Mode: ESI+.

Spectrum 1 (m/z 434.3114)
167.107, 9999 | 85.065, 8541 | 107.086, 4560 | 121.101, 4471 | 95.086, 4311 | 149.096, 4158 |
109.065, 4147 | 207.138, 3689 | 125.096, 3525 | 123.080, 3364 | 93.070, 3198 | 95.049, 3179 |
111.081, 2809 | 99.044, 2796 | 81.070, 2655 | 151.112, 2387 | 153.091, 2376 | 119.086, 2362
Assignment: Ion C22H44NO7+, likely [M+NH4]+ of C22H40O7; structure open. Retention 10.6 min.
Peak assignments: m/z 207.138 C13H19O2+ | m/z 151.112 C10H15O+ | m/z 119.086 C9H11+ | m/z 111.081 C7H11O+ | m/z 109.065 C7H9O+ | m/z 107.086 C8H11+ | m/z 99.044 C5H7O2+ | m/z 95.086 C7H11+ | m/z 95.049 C6H7O+ | m/z 93.070 C7H9+ | m/z 85.065 C5H9O+ | m/z 81.070 C6H9+

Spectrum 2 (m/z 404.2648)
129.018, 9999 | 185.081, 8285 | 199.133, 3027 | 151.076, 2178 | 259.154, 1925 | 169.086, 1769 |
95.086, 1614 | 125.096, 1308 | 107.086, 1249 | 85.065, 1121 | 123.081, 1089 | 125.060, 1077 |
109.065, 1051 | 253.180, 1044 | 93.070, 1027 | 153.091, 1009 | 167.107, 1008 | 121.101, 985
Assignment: Ion C20H38NO7+, likely [M+NH4]+ of C20H34O7; structure open. Retention 10.6 min.
Peak assignments: m/z 259.154 C13H23O5+ loss of C7H15NO2 | m/z 253.180 C15H25O3+ loss of C5H13NO4 | m/z 199.133 C11H19O3+ | m/z 185.081 C9H13O4+ | m/z 169.086 C9H13O3+ | m/z 151.076 C9H11O2+ | m/z 129.018 C5H5O4+ | m/z 109.065 C7H9O+ | m/z 107.086 C8H11+ | m/z 95.086 C7H11+ | m/z 93.070 C7H9+ | m/z 85.065 C5H9O+

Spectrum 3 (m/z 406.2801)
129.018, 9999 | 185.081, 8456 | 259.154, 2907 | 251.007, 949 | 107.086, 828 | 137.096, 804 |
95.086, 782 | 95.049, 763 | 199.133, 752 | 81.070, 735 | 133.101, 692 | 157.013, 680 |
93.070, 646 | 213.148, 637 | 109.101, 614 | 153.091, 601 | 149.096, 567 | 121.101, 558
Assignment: [M+NH4]+ of C20H36O7; a weak lead is CCCCCCOC(=O)C(O)(CC(=O)OCCCC)CC(=O)OCCCC or something close to it. Class: Carboxylic acids and derivatives. Retention 10.6 min.
Possible structures for C20H36O7 [M+NH4]+ (probability): CCCCCCOC(=O)C(O)(CC(=O)OCCCC)CC(=O)OCCCC, p=0.25 | CCCCCCOC(=O)CC(O)(CC(=O)OCCCC)C(=O)OCCCC (in silico), p=0.10 | something else, p=0.65
Peak assignments: m/z 259.154 C13H23O5+ loss of C7H17NO2 | m/z 213.148 C12H21O3+ loss of C8H19NO4 | m/z 199.133 C11H19O3+ | m/z 185.081 C9H13O4+ | m/z 157.013 C6H5O5+ | m/z 129.018 C5H5O4+ | m/z 109.101 C8H13+ | m/z 107.086 C8H11+ | m/z 95.086 C7H11+ | m/z 95.049 C6H7O+ | m/z 93.070 C7H9+ | m/z 81.070 C6H9+

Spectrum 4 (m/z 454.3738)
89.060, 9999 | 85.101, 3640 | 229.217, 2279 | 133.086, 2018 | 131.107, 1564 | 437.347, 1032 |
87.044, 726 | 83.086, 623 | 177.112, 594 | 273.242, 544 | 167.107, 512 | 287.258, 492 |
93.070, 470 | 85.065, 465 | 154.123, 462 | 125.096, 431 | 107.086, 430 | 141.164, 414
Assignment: [M+NH4]+ of C23H48O7; a weak lead is CCCCCCCCCCCOCCOCCOCCOCCOCCOCCO or something close to it. Class: Organooxygen compounds. Retention 10.6 min.
Peak assignments: m/z 437.347 C23H49O7+ loss of NH3 | m/z 229.217 C14H29O2+ | m/z 177.112 C8H17O4+ | m/z 154.123 C9H16NO+ | m/z 141.164 C10H21+ | m/z 131.107 C7H15O2+ | m/z 107.086 C8H11+ | m/z 93.070 C7H9+ | m/z 89.060 C4H9O2+ | m/z 87.044 C4H7O2+ | m/z 85.101 C6H13+ | m/z 85.065 C5H9O+ | m/z 83.086 C6H11+

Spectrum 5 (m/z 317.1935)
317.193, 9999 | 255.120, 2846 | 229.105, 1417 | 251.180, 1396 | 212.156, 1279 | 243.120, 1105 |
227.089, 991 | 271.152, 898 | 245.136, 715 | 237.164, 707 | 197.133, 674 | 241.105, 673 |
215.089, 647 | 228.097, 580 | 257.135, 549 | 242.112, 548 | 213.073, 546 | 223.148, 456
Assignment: Neutral losses: C2H6O to 271.152. Tentative formulas, best first: C20H29OS+, score 0.65. Assuming C20H29OS+: fragment formulas: 271.152 C18H23S+, 257.135 C17H21S+, 255.120 C17H19S+, 251.180 C19H23+, 245.136 C16H21S+, 243.120 C16H19S+, 237.164 C18H21+, 229.105 C15H17S+, 223.148 C17H19+, 215.089 C14H15S+, 197.133 C15H17+. Retention 10.6 min.

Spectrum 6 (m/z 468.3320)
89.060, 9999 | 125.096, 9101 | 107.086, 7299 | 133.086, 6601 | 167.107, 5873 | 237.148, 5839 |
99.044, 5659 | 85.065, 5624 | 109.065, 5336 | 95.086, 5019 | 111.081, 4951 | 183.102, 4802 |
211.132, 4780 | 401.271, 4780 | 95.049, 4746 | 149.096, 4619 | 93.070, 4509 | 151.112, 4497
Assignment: Best ion formula, uncertain: C26H46NO6+. Retention 10.7 min.
Peak assignments: m/z 237.148 C14H21O3+ | m/z 211.132 C12H19O3+ | m/z 183.102 C10H15O3+ | m/z 151.112 C10H15O+ | m/z 111.081 C7H11O+ | m/z 109.065 C7H9O+ | m/z 107.086 C8H11+ | m/z 99.044 C5H7O2+ | m/z 95.086 C7H11+ | m/z 95.049 C6H7O+ | m/z 93.070 C7H9+ | m/z 85.065 C5H9O+

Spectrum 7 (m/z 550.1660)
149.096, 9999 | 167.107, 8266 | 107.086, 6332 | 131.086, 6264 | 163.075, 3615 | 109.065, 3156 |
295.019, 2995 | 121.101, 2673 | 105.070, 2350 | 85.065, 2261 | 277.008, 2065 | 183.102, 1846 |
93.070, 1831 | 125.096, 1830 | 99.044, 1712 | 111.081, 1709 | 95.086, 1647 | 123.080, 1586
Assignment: Fragments with one fitting formula: 131.086 C10H11+, 111.081 C7H11O+, 109.065 C7H9O+, 107.086 C8H11+, 105.070 C8H9+, 99.044 C5H7O2+, 95.086 C7H11+, 93.070 C7H9+, 85.065 C5H9O+. Retention 10.7 min.

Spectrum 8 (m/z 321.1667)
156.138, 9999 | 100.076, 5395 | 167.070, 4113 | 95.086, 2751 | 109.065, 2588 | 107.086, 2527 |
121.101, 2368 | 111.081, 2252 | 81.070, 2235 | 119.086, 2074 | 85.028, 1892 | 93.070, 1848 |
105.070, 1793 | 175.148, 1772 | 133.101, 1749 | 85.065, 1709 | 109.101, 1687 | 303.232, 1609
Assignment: Best ion formula, uncertain: C16H26NaO5+. This ion alone may not settle the call. Retention 10.7 min.
Peak assignments: m/z 175.148 C13H19+ loss of C3H7NaO5 | m/z 167.070 C9H11O3+ loss of C7H15NaO2 | m/z 119.086 C9H11+ | m/z 111.081 C7H11O+ | m/z 109.101 C8H13+ | m/z 109.065 C7H9O+ | m/z 107.086 C8H11+ | m/z 105.070 C8H9+ | m/z 95.086 C7H11+ | m/z 93.070 C7H9+ | m/z 85.065 C5H9O+ | m/z 85.028 C4H5O2+ | m/z 81.070 C6H9+

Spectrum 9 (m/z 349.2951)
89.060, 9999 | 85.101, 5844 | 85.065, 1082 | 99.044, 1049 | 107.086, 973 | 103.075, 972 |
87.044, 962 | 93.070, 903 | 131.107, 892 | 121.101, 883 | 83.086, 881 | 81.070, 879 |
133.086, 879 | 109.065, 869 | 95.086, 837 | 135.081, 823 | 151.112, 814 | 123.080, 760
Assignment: Ion C19H41O5+, likely [M+H]+ of C19H40O5; structure open. Class: Organooxygen compounds. This scan alone may not settle the call. Retention 10.7 min.
Possible structures for C19H40O5 [M+H]+ (probability): 2-[2-[2-(2-undecoxyethoxy)ethoxy]ethoxy]ethanol, CCCCCCCCCCCOCCOCCOCCOCCO, p=0.30 | 2-[2-[2-[2-(3-methyldecoxy)ethoxy]ethoxy]ethoxy]ethanol, CCCCCCCC(C)CCOCCOCCOCCOCCO, p=0.05 | 2-[2-[2-[2-(2-methyldecoxy)ethoxy]ethoxy]ethoxy]ethanol, CCCCCCCCC(C)COCCOCCOCCOCCO, p=0.04 | 2-[2-[2-[2-(9-methyldecoxy)ethoxy]ethoxy]ethoxy]ethanol, CC(C)CCCCCCCCOCCOCCOCCOCCO, p=0.03 | 2-[2-[2-[2-(4-methyldecoxy)ethoxy]ethoxy]ethoxy]ethanol, CCCCCCC(C)CCCOCCOCCOCCOCCO, p=0.03 | something else, p=0.55
Peak assignments: m/z 151.112 C10H15O+ loss of C9H26O4 | m/z 131.107 C7H15O2+ | m/z 109.065 C7H9O+ | m/z 107.086 C8H11+ | m/z 103.075 C5H11O2+ | m/z 99.044 C5H7O2+ | m/z 95.086 C7H11+ | m/z 93.070 C7H9+ | m/z 87.044 C4H7O2+ | m/z 85.101 C6H13+ | m/z 85.065 C5H9O+ | m/z 83.086 C6H11+ | m/z 81.070 C6H9+

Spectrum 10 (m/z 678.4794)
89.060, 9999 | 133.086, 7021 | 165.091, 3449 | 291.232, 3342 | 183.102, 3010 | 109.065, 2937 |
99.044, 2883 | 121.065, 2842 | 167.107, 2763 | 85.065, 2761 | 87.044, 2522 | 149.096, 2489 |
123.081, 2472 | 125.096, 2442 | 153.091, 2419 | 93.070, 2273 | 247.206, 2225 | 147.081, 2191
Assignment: Ion C35H68NO11+, likely [M+NH4]+ of C35H64O11; structure open. Class: Phenol ethers. Retention 10.7 min.
Possible structures for C35H64O11 [M+NH4]+ (probability): CCCCCCCCCc1ccc(OCCOCCOCCOCCOCCOCCOCCOCCOCCOCCO)cc1, p=0.38 | CCCCCCCCCc1ccccc1OCCOCCOCCOCCOCCOCCOCCOCCOCCOCCO, p=0.04 | something else, p=0.58
Peak assignments: m/z 291.232 C19H31O2+ | m/z 247.206 C17H27O+ | m/z 183.102 C10H15O3+ | m/z 147.081 C10H11O+ | m/z 109.065 C7H9O+ | m/z 99.044 C5H7O2+ | m/z 93.070 C7H9+ | m/z 89.060 C4H9O2+ | m/z 87.044 C4H7O2+ | m/z 85.065 C5H9O+

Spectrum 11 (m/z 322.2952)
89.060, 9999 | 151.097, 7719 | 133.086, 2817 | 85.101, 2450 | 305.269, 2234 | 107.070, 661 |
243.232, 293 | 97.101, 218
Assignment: [M+NH4]+ of C17H36O4; a weak lead is 2-[2-(2-undecoxyethoxy)ethoxy]ethanol, CCCCCCCCCCCOCCOCCOCCO or something close to it. Class: Organooxygen compounds. Retention 10.7 min.
Possible structures for C17H36O4 [M+NH4]+ (probability): 2-[2-(2-undecoxyethoxy)ethoxy]ethanol, CCCCCCCCCCCOCCOCCOCCO, p=0.69 | 2-[2-[2-(9-methyldecoxy)ethoxy]ethoxy]ethanol, CC(C)CCCCCCCCOCCOCCOCCO, p=0.07 | something else, p=0.24
Peak assignments: m/z 305.269 C17H37O4+ loss of NH3 | m/z 151.097 C6H15O4+ loss of C11H25N | m/z 107.070 C4H11O3+ | m/z 85.101 C6H13+

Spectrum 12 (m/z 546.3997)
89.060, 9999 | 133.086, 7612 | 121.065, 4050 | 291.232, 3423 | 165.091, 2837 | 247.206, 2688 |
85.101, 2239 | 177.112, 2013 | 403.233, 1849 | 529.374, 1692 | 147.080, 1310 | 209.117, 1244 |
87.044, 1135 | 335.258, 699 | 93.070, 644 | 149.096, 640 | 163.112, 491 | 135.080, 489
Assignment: [M+NH4]+ of C29H52O8; a weak lead is CCCCCCCCCc1ccc(OCCOCCOCCOCCOCCOCCOCCO)cc1 or something close to it. Class: Benzene and substituted derivatives. Retention 10.8 min.
Possible structures for C29H52O8 [M+NH4]+ (probability): CCCCCCCCCc1ccc(OCCOCCOCCOCCOCCOCCOCCO)cc1, p=0.22 | CCCCCCC(C)(C)c1ccc(OCCOCCOCCOCCOCCOCCOCCO)cc1, p=0.18 | something else, p=0.60
Peak assignments: m/z 529.374 C29H53O8+ loss of NH3 | m/z 403.233 C20H35O8+ loss of C9H21N | m/z 291.232 C19H31O2+ | m/z 247.206 C17H27O+ | m/z 209.117 C12H17O3+ | m/z 163.112 C11H15O+ | m/z 147.080 C10H11O+ | m/z 93.070 C7H9+ | m/z 87.044 C4H7O2+ | m/z 85.101 C6H13+

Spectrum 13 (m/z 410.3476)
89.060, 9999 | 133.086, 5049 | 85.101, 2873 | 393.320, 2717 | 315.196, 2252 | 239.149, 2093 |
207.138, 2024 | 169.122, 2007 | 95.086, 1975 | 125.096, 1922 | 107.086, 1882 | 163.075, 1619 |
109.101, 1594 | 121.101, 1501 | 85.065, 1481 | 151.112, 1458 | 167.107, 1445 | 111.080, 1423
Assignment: [M+NH4]+ of C21H44O6; a weak lead is 2-[2-[2-[2-(2-undecoxyethoxy)ethoxy]ethoxy]ethoxy]ethanol, CCCCCCCCCCCOCCOCCOCCOCCOCCO or something close to it. Class: Organooxygen compounds. This scan alone may not settle the call. Retention 10.8 min.
Possible structures for C21H44O6 [M+NH4]+ (probability): 2-[2-[2-[2-(2-undecoxyethoxy)ethoxy]ethoxy]ethoxy]ethanol, CCCCCCCCCCCOCCOCCOCCOCCOCCO, p=0.60 | CC(C)CCCCCCCCOCCOCCOCCOCCOCCO, p=0.04 | something else, p=0.36
Peak assignments: m/z 239.149 C10H23O6+ loss of C11H25N | m/z 207.138 C13H19O2+ | m/z 169.122 C10H17O2+ | m/z 151.112 C10H15O+ | m/z 111.080 C7H11O+ | m/z 109.101 C8H13+ | m/z 107.086 C8H11+ | m/z 95.086 C7H11+ | m/z 85.101 C6H13+ | m/z 85.065 C5H9O+

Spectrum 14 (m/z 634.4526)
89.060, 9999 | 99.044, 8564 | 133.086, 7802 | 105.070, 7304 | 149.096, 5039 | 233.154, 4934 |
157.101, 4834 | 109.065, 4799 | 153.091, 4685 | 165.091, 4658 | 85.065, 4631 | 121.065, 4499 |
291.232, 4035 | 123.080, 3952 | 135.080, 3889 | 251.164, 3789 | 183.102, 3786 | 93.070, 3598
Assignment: [M+NH4]+ of C33H60O10; a weak lead is Nonoxynol-9, CCCCCCCCCc1ccc(OCCOCCOCCOCCOCCOCCOCCOCCOCCO)cc1 or something close to it. Retention 10.8 min.
Peak assignments: m/z 291.232 C19H31O2+ | m/z 251.164 C15H23O3+ | m/z 233.154 C15H21O2+ | m/z 183.102 C10H15O3+ | m/z 157.101 C12H13+ | m/z 109.065 C7H9O+ | m/z 105.070 C8H9+ | m/z 99.044 C5H7O2+ | m/z 93.070 C7H9+ | m/z 89.060 C4H9O2+ | m/z 85.065 C5H9O+

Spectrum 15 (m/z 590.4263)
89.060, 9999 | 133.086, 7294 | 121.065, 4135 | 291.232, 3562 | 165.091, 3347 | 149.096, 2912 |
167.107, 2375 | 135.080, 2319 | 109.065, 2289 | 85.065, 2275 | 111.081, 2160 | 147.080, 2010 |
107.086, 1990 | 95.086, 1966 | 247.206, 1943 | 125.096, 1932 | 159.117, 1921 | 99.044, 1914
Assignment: Tentatively CCCCCCCCCc1ccc(OCCOCCOCCOCCOCCOCCOCCOCCO)cc1 (C31H56O9, [M+NH4]+). Retention 10.8 min.
Possible structures for C31H56O9 [M+NH4]+ (probability): CCCCCCCCCc1ccc(OCCOCCOCCOCCOCCOCCOCCOCCO)cc1, p=0.57 | something else, p=0.43
Peak assignments: m/z 291.232 C19H31O2+ | m/z 247.206 C17H27O+ | m/z 159.117 C12H15+ | m/z 147.080 C10H11O+ | m/z 111.081 C7H11O+ | m/z 109.065 C7H9O+ | m/z 107.086 C8H11+ | m/z 99.044 C5H7O2+ | m/z 95.086 C7H11+ | m/z 85.065 C5H9O+

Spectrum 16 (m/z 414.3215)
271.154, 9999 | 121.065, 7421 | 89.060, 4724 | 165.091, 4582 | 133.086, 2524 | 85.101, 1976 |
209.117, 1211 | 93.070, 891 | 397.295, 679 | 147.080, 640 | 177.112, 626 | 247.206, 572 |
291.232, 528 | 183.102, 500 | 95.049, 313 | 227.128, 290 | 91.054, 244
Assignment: Ion C23H44NO5+, likely [M+NH4]+ of C23H40O5; structure open. Retention 10.8 min.
Possible structures for C23H40O5 [M+NH4]+ (probability): CCCCCCC(C)(C)c1ccc(OCCOCCOCCOCCO)cc1, p=0.30 | something else, p=0.70
Peak assignments: m/z 397.295 C23H41O5+ loss of NH3 | m/z 271.154 C14H23O5+ loss of C9H21N | m/z 209.117 C12H17O3+ | m/z 183.102 C10H15O3+ | m/z 147.080 C10H11O+ | m/z 93.070 C7H9+ | m/z 85.101 C6H13+

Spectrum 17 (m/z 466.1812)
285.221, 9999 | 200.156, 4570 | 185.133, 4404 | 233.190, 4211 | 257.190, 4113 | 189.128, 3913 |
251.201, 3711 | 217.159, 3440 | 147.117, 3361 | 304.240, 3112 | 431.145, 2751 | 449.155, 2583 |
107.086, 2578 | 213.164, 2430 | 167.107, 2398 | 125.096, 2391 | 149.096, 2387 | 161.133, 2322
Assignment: Neutral losses: NH3 to 449.155, H2O + NH3 to 431.145. Fragments with one fitting formula: 161.133 C12H17+, 147.117 C11H15+, 107.086 C8H11+. Retention 10.8 min.

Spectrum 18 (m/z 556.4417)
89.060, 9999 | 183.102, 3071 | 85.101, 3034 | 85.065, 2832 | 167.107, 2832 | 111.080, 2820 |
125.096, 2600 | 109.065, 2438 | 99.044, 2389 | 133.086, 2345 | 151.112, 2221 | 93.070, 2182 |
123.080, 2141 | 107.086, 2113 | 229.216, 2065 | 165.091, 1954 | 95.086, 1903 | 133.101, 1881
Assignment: Best ion formula, uncertain: C28H62NO9+. Retention 10.8 min.
Possible structures for C28H58O9 [M+NH4]+ (probability): Octaethylene glycol monododecyl ether, CCCCCCCCCCCCOCCOCCOCCOCCOCCOCCOCCOCCO, p=0.46 | something else, p=0.54
Peak assignments: m/z 229.216 C14H29O2+ | m/z 183.102 C10H15O3+ | m/z 151.112 C10H15O+ | m/z 111.080 C7H11O+ | m/z 109.065 C7H9O+ | m/z 107.086 C8H11+ | m/z 99.044 C5H7O2+ | m/z 95.086 C7H11+ | m/z 93.070 C7H9+ | m/z 89.060 C4H9O2+ | m/z 85.101 C6H13+ | m/z 85.065 C5H9O+

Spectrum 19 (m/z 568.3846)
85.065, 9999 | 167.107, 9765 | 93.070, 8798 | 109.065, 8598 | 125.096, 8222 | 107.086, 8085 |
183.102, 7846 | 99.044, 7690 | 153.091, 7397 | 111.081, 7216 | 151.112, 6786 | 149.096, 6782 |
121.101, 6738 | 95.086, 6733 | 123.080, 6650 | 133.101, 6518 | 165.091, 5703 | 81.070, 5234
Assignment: Ion C31H54NO8+, likely [M+NH4]+ of C31H50O8; structure open. Retention 10.8 min.
Peak assignments: m/z 183.102 C10H15O3+ | m/z 151.112 C10H15O+ | m/z 111.081 C7H11O+ | m/z 109.065 C7H9O+ | m/z 107.086 C8H11+ | m/z 99.044 C5H7O2+ | m/z 95.086 C7H11+ | m/z 93.070 C7H9+ | m/z 85.065 C5H9O+ | m/z 81.070 C6H9+

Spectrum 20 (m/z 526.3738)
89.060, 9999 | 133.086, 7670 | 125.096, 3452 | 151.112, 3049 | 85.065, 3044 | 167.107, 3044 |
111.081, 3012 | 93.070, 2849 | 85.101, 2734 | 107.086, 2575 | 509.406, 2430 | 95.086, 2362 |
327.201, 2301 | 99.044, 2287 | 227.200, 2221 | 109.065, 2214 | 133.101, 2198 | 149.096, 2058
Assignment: Ion C29H52NO7+, likely [M+NH4]+ of C29H48O7; structure open. Retention 10.8 min.
Peak assignments: m/z 227.200 C14H27O2+ | m/z 151.112 C10H15O+ | m/z 111.081 C7H11O+ | m/z 109.065 C7H9O+ | m/z 107.086 C8H11+ | m/z 99.044 C5H7O2+ | m/z 95.086 C7H11+ | m/z 93.070 C7H9+ | m/z 85.101 C6H13+ | m/z 85.065 C5H9O+

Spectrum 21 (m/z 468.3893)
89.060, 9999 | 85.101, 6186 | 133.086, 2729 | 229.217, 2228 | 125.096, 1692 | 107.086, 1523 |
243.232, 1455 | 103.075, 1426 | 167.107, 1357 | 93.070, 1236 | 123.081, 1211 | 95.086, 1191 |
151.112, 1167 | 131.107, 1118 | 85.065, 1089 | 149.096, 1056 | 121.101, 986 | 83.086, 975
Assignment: Ion C24H54NO7+, likely [M+NH4]+ of C24H50O7; structure open. Class: Organooxygen compounds. This scan alone may not settle the call. Retention 10.9 min.
Possible structures for C24H50O7 [M+NH4]+ (probability): CCCCCCCCCCOCC(C)OCC(C)OCCOCCOCCOCCO (in silico), p=0.13 | something else, p=0.87
Peak assignments: m/z 243.232 C15H31O2+ | m/z 229.217 C14H29O2+ | m/z 151.112 C10H15O+ | m/z 131.107 C7H15O2+ | m/z 107.086 C8H11+ | m/z 103.075 C5H11O2+ | m/z 95.086 C7H11+ | m/z 93.070 C7H9+ | m/z 85.101 C6H13+ | m/z 85.065 C5H9O+ | m/z 83.086 C6H11+

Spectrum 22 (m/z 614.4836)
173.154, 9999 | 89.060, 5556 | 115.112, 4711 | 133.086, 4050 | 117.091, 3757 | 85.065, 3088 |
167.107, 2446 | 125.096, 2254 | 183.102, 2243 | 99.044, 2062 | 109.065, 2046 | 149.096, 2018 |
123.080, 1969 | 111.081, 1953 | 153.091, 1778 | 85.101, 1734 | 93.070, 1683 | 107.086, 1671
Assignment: Best ion formula, uncertain: C31H68NO10+. Retention 10.9 min.
Peak assignments: m/z 183.102 C10H15O3+ | m/z 173.154 C10H21O2+ | m/z 117.091 C6H13O2+ | m/z 115.112 C7H15O+ | m/z 111.081 C7H11O+ | m/z 109.065 C7H9O+ | m/z 107.086 C8H11+ | m/z 99.044 C5H7O2+ | m/z 93.070 C7H9+ | m/z 89.060 C4H9O2+ | m/z 85.101 C6H13+ | m/z 85.065 C5H9O+

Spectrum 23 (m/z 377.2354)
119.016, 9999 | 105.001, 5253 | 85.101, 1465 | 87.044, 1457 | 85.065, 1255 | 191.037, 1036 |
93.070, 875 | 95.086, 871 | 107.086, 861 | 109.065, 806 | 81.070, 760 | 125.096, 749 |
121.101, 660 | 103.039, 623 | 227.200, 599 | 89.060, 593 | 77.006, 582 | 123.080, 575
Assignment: Ion C19H37O5S+, likely [M+H]+ of C19H36O5S; structure open. Class: Carboxylic acids and derivatives. This scan alone may not settle the call. Retention 10.9 min.
Peak assignments: m/z 227.200 C14H27O2+ loss of C5H10O3S | m/z 191.037 C7H11O4S+ loss of C12H26O | m/z 119.016 C4H7O2S+ | m/z 109.065 C7H9O+ | m/z 107.086 C8H11+ | m/z 105.001 C3H5O2S+ | m/z 103.039 C4H7O3+ | m/z 95.086 C7H11+ | m/z 93.070 C7H9+ | m/z 87.044 C4H7O2+ | m/z 85.101 C6H13+ | m/z 85.065 C5H9O+ | m/z 81.070 C6H9+ | m/z 77.006 C2H5OS+

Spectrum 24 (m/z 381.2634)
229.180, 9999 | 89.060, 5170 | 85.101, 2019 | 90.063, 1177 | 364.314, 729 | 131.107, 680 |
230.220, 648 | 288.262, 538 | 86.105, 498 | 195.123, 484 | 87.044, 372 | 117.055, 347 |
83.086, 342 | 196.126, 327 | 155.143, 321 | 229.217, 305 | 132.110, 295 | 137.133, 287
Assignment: Best ion formula, uncertain: C22H37O5+. This ion alone may not settle the call. Retention 10.9 min.
Peak assignments: m/z 229.180 C13H25O3+ loss of C9H12O2 | m/z 195.123 C8H19O5+ loss of C14H18 | m/z 131.107 C7H15O2+ | m/z 85.101 C6H13+

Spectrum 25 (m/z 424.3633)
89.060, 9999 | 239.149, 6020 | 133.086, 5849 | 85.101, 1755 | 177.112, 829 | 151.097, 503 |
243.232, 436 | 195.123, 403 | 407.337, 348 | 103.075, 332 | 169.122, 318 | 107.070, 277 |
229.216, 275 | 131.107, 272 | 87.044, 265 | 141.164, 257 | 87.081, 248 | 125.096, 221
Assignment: Likely Laureth-5, CCCCCCCCCCCCOCCOCCOCCOCCOCCO or a close isomer (C22H46O6, [M+NH4]+). Class: Organooxygen compounds. Retention 10.9 min.
Possible structures for C22H46O6 [M+NH4]+ (probability): Laureth-5, CCCCCCCCCCCCOCCOCCOCCOCCOCCO, p=0.79 | something else, p=0.21
Peak assignments: m/z 239.149 C10H23O6+ loss of C12H27N | m/z 195.123 C8H19O5+ | m/z 151.097 C6H15O4+ | m/z 85.101 C6H13+

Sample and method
Source given for the study: environmental samples
MS platform: Q Exactive
Study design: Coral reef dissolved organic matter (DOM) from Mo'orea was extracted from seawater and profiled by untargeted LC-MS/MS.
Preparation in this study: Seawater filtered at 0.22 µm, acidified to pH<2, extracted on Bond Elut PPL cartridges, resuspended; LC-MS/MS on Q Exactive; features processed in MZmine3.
Material: seawater DOM (PPL extract)
Setting: coral reef, Mo'orea
Method: Q Exactive LC-MS/MS, PPL extract
Data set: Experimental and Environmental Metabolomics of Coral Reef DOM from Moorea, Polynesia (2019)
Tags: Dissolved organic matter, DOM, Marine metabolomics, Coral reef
